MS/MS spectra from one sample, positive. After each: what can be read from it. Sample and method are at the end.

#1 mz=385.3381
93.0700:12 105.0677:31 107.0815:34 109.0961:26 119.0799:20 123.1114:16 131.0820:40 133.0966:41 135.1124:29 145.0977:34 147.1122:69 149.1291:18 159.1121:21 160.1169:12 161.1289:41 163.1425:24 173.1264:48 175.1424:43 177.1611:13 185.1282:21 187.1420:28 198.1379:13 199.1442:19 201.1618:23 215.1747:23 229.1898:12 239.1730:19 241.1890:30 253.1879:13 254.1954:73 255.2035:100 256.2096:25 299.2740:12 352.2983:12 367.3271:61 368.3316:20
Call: Mass differences fit H2O to 367.3271. Low-mass fragments fit 163.1425 C7H19N2O2+, 133.0966 C5H13N2O2+, 93.0700 C7H9+. Formula: undetermined. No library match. tR 593 s.

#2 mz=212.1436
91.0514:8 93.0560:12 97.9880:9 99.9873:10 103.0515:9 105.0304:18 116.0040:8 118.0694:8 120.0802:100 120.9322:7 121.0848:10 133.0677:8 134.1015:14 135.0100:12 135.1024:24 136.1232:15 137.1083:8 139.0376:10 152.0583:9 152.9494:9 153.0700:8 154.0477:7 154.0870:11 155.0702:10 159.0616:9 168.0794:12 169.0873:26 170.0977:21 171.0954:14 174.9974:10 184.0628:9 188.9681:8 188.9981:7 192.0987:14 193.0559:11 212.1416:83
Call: Ion C15H18N+, likely [M+H]+ of C15H17N; structure open. tR 599 s.

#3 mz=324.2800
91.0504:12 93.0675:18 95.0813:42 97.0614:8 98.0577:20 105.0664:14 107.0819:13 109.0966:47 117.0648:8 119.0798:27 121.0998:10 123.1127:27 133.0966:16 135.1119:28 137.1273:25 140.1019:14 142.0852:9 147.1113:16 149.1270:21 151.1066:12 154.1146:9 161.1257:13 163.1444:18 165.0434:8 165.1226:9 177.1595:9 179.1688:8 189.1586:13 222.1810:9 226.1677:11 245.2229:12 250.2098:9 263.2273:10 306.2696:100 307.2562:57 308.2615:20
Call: Mass differences fit H2O to 306.2696. Low-mass fragments fit 117.0648 C4H9N2O2+. Formula: undetermined. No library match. tR 613 s.

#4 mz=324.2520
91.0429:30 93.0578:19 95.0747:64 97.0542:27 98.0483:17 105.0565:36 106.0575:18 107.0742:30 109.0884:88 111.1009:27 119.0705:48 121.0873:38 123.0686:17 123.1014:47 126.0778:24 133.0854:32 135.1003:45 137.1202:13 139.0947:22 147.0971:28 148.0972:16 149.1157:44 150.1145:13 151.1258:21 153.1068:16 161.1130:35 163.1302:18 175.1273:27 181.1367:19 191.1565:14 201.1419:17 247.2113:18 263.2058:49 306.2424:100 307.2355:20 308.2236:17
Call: Tentative composition C19H34NO3+. Some main peaks are unassigned, so the spectrum may be mixed. tR 614 s.

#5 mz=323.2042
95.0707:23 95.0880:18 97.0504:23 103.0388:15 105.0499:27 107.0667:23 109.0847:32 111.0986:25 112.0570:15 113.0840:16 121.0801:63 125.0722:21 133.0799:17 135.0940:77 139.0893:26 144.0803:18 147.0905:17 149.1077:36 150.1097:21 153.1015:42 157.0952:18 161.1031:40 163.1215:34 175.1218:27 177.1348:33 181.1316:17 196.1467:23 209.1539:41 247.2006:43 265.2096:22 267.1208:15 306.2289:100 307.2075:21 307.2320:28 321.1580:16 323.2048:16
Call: Low-mass fragments fit 103.0388 C4H7O3+. Formula: undetermined. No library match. tR 616 s.

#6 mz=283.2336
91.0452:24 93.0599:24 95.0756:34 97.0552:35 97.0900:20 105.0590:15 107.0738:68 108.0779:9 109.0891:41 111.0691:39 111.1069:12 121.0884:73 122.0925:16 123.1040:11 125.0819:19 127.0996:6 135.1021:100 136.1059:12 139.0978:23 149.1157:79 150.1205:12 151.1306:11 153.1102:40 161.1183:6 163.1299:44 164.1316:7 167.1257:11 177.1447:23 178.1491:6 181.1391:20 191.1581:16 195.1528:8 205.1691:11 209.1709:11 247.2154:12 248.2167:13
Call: Formula: undetermined. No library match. tR 617 s.

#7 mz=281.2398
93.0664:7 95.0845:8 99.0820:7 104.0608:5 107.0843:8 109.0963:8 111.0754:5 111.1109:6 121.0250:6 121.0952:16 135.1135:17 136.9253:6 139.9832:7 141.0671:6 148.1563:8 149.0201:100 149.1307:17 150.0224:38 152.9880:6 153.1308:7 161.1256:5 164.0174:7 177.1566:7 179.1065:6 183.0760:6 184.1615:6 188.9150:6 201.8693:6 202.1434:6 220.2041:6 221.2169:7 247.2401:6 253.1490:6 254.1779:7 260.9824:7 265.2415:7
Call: Formula: undetermined. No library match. tR 631 s.

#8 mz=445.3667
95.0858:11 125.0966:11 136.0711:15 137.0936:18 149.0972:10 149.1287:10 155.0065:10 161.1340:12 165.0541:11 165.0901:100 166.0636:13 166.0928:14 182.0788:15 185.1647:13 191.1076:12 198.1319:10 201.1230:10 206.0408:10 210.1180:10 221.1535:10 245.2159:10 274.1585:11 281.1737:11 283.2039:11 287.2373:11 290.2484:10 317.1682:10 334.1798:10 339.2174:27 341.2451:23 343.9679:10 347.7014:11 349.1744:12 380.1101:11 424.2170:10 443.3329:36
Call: Tentative composition C29H49O3+. Some main peaks are unassigned, so the spectrum may be mixed. tR 638 s.

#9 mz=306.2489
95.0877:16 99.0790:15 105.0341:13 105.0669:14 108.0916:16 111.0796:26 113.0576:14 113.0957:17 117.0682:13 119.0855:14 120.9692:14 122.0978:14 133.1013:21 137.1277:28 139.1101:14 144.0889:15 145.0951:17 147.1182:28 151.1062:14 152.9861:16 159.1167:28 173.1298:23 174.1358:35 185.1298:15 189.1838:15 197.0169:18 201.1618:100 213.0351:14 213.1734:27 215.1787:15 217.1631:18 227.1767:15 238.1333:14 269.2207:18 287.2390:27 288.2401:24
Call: Low-mass fragments fit 151.1062 C5H15N2O3+. Formula: undetermined. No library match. tR 644 s.

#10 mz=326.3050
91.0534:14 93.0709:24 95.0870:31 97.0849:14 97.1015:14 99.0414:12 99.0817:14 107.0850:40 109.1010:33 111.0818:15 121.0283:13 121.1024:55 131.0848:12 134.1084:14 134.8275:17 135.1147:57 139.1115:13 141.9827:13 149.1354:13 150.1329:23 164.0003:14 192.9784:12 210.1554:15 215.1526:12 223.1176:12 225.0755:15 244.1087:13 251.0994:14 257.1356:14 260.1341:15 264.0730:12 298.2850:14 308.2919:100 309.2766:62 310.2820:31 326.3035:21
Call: Mass differences fit NH3 to 309.2766. Low-mass fragments fit 139.1115 C9H15O+, 109.1010 C8H13+, 107.0850 C8H11+, 97.1015 C7H13+, 91.0534 C7H7+. Formula: undetermined. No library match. tR 661 s.

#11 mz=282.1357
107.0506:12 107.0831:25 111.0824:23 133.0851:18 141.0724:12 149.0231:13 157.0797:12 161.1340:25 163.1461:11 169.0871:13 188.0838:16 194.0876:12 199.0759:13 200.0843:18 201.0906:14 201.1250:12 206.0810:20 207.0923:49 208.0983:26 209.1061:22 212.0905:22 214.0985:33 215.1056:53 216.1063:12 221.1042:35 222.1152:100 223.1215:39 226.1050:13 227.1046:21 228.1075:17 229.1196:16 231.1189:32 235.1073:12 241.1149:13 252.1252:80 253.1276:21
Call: Mass differences fit CH2O to 252.1252, C2H4O2 to 222.1152. Formula: undetermined. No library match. tR 688 s.

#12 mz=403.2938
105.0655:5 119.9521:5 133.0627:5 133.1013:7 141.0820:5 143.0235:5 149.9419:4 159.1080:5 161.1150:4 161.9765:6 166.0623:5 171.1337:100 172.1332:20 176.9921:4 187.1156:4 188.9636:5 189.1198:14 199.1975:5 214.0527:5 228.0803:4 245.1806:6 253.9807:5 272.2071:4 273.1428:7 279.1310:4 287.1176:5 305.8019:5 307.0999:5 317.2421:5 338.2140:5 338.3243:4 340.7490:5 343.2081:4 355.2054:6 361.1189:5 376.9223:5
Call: Low-mass fragments fit 172.1332 C9H18NO2+, 133.1013 C10H13+. Formula: undetermined. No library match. tR 717 s.

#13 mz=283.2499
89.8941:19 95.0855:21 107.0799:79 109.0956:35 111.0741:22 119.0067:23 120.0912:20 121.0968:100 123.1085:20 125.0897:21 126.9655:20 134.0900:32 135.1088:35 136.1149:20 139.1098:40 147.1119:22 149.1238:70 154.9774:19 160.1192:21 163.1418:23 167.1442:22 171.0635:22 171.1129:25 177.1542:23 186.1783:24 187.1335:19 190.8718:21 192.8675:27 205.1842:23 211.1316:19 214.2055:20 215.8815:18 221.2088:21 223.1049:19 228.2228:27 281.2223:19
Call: Formula: undetermined. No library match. tR 751 s.

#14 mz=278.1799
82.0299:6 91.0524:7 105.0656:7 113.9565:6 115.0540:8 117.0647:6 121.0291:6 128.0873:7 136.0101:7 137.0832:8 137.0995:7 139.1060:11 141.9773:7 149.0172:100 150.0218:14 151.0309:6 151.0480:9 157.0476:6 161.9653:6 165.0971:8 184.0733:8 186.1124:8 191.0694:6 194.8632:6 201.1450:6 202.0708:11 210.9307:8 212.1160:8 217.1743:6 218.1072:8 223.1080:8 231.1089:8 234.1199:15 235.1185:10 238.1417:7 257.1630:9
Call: Low-mass fragments fit 117.0647 C4H9N2O2+. Formula: undetermined. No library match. tR 771 s.

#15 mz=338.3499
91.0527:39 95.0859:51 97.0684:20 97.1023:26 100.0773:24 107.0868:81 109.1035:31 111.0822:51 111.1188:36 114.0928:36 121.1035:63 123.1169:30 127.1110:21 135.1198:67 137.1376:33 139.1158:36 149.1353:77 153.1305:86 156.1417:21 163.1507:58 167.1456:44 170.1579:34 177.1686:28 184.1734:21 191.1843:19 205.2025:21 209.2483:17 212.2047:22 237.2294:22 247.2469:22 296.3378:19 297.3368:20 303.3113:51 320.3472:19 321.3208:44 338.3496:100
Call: Mass differences fit H2O + NH3 to 303.3113, C2H2O to 296.3378. Low-mass fragments fit 123.1169 C9H15+, 95.0859 C7H11+. Formula: undetermined. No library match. tR 807 s.

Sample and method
Source: Homo sapiens
Acquired on: maXis
Preparation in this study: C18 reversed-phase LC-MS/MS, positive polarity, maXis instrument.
Material: stool
Clinical group: inflammatory bowel disease
Method: C18 LC-MS/MS, positive mode, maXis
Title: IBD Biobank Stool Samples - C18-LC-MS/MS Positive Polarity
Tags: Human, IBD, Stool
Repository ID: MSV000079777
